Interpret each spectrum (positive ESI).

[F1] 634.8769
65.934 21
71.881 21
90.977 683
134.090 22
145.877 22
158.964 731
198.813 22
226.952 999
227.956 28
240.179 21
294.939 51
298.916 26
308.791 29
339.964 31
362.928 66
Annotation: Reads as inorganic or metal-containing ion. Confidence 0.80. Retention time: 354 s.

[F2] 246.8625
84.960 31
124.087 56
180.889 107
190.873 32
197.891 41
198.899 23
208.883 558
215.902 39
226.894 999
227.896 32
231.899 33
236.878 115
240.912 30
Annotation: Reads as inorganic or metal-containing ion. Confidence 0.80. Retention time: 372 s.

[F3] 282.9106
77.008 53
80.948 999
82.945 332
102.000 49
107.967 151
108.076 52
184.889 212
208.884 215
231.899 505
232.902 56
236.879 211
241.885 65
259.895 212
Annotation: Reads as inorganic or metal-containing ion. Confidence 0.65. Retention time: 358 s.

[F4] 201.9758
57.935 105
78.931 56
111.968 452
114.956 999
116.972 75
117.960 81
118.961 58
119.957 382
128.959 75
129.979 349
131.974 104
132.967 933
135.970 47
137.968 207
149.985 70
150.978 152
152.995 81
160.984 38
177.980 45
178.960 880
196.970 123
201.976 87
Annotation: Reads as inorganic or metal-containing ion. Confidence 0.80. Retention time: 364 s.

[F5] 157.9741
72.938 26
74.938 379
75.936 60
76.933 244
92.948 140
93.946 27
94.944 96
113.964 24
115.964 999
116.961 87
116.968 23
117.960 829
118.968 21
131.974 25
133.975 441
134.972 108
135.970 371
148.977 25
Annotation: Reads as inorganic or metal-containing ion. Confidence 0.80. Retention time: 368 s.

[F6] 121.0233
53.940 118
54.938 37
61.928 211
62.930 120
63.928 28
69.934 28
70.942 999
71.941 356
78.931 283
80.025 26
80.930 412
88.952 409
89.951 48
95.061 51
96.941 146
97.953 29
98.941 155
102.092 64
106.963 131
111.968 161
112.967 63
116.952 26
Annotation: Reads as inorganic or metal-containing ion. Confidence 0.80. Retention time: 363 s.

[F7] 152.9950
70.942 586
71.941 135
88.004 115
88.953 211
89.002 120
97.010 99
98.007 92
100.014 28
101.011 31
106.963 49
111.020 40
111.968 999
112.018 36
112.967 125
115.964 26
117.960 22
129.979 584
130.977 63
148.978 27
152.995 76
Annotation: Reads as inorganic or metal-containing ion. Confidence 0.80. Retention time: 362 s.

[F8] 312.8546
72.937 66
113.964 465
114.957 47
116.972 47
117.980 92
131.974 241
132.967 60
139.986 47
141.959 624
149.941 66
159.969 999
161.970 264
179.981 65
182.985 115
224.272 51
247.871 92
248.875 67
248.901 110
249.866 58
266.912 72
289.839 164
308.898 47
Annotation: Reads as inorganic or metal-containing ion. Confidence 0.80. Retention time: 361 s.

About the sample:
Mass spectrometer: Q Exactive
Run details: run type: blank
Data set: Cheese culture extracts 20190516
Accession: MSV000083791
